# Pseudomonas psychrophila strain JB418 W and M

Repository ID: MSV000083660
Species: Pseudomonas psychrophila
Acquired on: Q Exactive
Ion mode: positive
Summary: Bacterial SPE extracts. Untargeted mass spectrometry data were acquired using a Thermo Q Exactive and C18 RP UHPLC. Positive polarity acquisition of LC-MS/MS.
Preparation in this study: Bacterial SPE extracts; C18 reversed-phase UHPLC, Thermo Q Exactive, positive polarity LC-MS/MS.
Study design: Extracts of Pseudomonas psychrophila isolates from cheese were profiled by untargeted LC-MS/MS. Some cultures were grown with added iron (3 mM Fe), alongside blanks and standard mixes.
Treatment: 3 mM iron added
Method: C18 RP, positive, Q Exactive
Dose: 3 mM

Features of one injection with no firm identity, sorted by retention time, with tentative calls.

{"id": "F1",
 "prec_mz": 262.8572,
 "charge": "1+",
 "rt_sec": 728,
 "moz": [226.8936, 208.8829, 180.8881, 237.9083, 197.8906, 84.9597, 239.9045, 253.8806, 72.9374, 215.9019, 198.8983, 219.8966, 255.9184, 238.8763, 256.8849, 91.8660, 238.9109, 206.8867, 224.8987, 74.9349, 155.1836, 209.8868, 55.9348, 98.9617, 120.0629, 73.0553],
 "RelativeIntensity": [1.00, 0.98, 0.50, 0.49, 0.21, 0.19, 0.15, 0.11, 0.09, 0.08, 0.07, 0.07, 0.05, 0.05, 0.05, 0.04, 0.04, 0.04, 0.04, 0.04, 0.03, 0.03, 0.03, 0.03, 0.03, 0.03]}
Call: Reads as inorganic or metal-containing ion. Estimated probability 0.80.

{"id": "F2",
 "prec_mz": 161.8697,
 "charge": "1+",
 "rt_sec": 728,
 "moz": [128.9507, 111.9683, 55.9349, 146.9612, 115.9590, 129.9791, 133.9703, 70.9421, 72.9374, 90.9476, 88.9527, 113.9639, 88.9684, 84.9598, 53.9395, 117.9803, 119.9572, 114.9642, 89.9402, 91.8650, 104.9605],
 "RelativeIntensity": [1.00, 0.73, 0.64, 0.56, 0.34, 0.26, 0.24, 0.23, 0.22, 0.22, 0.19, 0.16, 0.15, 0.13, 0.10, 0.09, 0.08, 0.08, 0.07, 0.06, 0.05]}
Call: Reads as inorganic or metal-containing ion. Estimated probability 0.80.

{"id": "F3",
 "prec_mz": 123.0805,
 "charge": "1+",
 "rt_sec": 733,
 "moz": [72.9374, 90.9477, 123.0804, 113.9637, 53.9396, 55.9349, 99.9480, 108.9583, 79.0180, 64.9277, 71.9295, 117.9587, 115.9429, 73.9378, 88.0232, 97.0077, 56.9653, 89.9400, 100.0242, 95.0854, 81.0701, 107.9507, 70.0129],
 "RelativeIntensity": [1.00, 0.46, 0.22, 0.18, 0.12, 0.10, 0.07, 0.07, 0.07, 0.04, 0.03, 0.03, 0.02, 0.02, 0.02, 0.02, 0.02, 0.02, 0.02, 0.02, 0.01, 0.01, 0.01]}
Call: Ion formula C8H11O+; adduct and structure open. This scan alone may not settle the call. Much of the strong signal is not assigned to this ion.

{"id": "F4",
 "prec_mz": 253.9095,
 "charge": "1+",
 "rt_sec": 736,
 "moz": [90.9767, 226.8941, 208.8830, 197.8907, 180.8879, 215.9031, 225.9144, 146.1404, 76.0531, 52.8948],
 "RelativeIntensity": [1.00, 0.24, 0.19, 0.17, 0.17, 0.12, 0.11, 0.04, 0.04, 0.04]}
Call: Reads as inorganic or metal-containing ion. Estimated probability 0.80.

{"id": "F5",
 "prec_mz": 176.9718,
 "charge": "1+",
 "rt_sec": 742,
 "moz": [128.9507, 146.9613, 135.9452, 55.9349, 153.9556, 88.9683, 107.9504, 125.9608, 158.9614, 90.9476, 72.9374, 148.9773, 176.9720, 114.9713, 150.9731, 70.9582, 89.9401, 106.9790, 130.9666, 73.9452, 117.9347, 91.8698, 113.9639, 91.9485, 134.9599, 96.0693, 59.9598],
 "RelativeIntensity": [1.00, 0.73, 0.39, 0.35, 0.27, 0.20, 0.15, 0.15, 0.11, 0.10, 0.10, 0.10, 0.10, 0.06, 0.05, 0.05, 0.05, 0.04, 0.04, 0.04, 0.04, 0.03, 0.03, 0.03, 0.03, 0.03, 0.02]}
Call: Reads as inorganic or metal-containing ion. Estimated probability 0.80.

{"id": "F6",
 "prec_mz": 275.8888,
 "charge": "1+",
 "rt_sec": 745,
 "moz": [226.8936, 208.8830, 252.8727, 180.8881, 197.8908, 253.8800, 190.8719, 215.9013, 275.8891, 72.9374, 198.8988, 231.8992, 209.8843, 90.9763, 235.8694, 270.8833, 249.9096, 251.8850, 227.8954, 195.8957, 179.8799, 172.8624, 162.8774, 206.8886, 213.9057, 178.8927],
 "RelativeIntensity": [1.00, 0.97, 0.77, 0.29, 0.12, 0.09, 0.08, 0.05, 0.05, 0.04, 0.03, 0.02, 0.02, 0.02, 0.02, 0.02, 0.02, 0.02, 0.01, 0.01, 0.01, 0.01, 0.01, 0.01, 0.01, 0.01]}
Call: Reads as inorganic or metal-containing ion. Estimated probability 0.80.

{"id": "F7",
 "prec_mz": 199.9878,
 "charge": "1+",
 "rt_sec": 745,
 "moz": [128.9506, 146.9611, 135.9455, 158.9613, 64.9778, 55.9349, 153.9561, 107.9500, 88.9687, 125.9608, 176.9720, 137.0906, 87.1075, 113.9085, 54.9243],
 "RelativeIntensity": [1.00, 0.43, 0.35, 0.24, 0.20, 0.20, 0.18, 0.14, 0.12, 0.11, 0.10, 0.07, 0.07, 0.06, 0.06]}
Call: Reads as inorganic or metal-containing ion. Estimated probability 0.80.

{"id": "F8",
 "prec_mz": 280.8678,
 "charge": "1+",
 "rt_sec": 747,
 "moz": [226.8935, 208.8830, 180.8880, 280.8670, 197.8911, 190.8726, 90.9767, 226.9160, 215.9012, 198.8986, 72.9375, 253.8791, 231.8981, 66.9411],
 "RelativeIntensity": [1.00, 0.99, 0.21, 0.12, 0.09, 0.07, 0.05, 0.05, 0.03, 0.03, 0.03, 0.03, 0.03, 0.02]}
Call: Reads as inorganic or metal-containing ion. Estimated probability 0.80.

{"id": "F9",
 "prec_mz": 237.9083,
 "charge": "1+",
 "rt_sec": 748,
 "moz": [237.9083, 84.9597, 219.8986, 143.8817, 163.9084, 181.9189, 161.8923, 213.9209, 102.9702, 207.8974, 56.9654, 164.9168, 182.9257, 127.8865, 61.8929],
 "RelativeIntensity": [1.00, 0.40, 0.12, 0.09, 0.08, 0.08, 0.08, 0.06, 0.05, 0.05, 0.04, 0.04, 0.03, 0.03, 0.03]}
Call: Reads as inorganic or metal-containing ion. Estimated probability 0.80.

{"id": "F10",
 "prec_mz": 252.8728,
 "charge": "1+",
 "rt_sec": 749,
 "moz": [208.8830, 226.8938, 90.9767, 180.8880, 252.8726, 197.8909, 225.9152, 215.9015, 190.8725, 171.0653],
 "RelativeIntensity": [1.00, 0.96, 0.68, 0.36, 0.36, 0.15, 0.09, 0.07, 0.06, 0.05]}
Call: Reads as inorganic or metal-containing ion. Estimated probability 0.80.
